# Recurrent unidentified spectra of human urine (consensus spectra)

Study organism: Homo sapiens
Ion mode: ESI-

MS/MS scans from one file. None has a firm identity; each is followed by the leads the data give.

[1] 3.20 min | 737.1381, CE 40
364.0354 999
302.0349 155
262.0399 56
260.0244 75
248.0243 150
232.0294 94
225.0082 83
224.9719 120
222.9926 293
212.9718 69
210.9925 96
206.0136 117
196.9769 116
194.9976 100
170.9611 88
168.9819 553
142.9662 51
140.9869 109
Ranked ion formulas (unconfirmed): C27H33N2O20S- (score 0.20, explains 100%).

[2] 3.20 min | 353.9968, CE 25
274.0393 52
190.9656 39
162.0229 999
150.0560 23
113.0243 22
Ranked ion formulas (unconfirmed): C10H12NO9S2- (score 0.80, explains 100%). If right, neutral C10H13NO9S2, [M-H]-. If C10H12NO9S2-: peaks explained: 274.0393 C10H12NO6S-, 162.0229 C5H8NO3S-.

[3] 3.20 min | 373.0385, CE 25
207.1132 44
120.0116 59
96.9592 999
Ranked ion formulas (unconfirmed): C10H17N2O9S2- (score 0.34, explains 68%).

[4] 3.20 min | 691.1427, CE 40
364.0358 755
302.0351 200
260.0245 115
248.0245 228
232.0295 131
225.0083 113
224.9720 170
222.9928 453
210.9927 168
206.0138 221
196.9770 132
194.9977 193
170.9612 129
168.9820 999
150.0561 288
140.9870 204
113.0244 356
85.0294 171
By mass alone: 113.0244 C5H5O3-, 85.0294 C4H5O2-.

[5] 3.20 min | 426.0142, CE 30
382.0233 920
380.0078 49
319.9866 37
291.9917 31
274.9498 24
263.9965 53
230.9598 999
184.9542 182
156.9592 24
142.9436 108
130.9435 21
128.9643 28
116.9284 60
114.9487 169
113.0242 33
Likely inorganic or metal-containing ion. Estimated probability 0.80.

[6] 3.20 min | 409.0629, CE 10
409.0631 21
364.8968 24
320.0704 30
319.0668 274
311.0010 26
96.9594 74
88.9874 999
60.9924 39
Ranked ion formulas (unconfirmed): C18H17O9S- (score 0.10, explains 80%).

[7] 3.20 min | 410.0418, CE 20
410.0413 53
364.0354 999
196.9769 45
Tentative composition C11H15F3NO10S-. Another ion of the same compound would help confirm this.

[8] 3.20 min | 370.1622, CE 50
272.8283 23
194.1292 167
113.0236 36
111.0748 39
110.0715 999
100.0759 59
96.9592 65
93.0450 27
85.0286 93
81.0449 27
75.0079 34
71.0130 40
Precursor loses C6H8O6 to 194.1292. Ranked ion formulas (unconfirmed): C16H24N3O7- (score 0.27, explains 77%).

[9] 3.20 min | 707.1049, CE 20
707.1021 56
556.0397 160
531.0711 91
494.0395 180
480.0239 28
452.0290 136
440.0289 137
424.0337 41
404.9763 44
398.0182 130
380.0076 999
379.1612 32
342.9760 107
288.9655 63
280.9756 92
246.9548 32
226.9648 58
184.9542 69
Ranked ion formulas (unconfirmed): C34H27O15S- (score 0.16, explains 100%).

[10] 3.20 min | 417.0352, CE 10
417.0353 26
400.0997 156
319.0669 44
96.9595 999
Ranked ion formulas (unconfirmed): C11H18N2O11PS- (score 0.09, explains 80%).

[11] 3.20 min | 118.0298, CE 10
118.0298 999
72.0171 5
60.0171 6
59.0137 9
Tentative composition C7H4NO-.

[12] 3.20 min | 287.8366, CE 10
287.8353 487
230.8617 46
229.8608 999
Likely inorganic or metal-containing ion. Estimated probability 0.80.

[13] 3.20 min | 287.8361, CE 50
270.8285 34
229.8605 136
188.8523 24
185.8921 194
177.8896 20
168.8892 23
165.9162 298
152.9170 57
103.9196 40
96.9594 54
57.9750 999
Likely inorganic or metal-containing ion. A better scan would help confirm this. Estimated probability 0.78.

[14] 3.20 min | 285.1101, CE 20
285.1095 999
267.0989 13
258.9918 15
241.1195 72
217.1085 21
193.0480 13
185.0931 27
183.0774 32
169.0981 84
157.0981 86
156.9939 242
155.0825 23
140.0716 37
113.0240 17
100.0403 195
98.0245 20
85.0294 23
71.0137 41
Tentative composition C12H17N2O6-. Estimated probability 0.56.
Peak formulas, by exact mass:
71.0137 C3H3O2-
85.0294 C4H5O2-
98.0245 C4H4NO2-
100.0403 C4H6NO2-
113.0240 C5H5O3-
140.0716 C7H10NO2-
155.0825 C7H11N2O2-
157.0981 C7H13N2O2-
169.0981 C8H13N2O2-
183.0774 C8H11N2O3-
185.0931 C8H13N2O3-
193.0480 C5H9N2O6- (loss of C7H8)
217.1085 C10H17O5- (loss of C2N2O)
241.1195 C11H17N2O4- (loss of CO2)
267.0989 C12H15N2O5- (loss of H2O)
285.1095 C12H17N2O6- precursor

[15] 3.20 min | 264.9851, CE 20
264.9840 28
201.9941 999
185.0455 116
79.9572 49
Ranked ion formulas (unconfirmed): C8H9O6S2- (score 0.44, explains 100%).

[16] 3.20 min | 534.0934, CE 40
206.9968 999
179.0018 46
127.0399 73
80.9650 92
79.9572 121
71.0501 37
Ranked ion formulas (unconfirmed): C20H24NO14S- (score 0.15, explains 100%).

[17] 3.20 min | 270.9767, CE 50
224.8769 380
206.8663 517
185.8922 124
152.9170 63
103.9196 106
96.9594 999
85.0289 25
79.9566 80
The ion is C6H7O10S-. Much of the strong signal is not assigned to this ion.

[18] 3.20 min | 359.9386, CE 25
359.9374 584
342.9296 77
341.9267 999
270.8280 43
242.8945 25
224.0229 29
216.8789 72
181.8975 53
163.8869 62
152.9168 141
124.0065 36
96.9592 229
Likely inorganic or metal-containing ion. Estimated probability 0.80.

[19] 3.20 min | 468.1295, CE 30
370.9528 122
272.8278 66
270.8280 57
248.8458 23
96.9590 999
Ranked ion formulas (unconfirmed): C28H22NO4S- (score 0.14, explains 44%).

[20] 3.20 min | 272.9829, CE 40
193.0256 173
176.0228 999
Likely formula C8H6N2O7S ([M-H]-, ion C8H5N2O7S-). A better scan would help confirm this. Estimated probability 0.84.
Peak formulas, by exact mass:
193.0256 C8H5N2O4- (loss of SO3)

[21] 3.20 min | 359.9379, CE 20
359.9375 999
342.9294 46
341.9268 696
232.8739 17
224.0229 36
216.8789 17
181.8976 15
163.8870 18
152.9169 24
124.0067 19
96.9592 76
Likely inorganic or metal-containing ion. Estimated probability 0.80.

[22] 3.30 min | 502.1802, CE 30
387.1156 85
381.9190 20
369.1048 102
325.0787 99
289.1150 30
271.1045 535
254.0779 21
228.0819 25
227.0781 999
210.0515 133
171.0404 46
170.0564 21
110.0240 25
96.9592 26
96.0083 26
Not annotated.

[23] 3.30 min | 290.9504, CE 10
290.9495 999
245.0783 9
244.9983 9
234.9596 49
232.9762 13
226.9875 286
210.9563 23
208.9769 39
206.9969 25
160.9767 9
Likely inorganic or metal-containing ion. Estimated probability 0.80.

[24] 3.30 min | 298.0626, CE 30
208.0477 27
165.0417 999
Likely formula C10H13N5O4S ([M-H]-, ion C10H12N5O4S-). A better scan would help confirm this. Estimated probability 0.73.
Peak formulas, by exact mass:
165.0417 C6H5N4O2-

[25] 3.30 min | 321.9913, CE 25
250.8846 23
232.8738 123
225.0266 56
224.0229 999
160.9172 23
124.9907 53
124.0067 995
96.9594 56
Ranked ion formulas (unconfirmed): C8H9N3O7PS- (score 0.14, explains 69%).
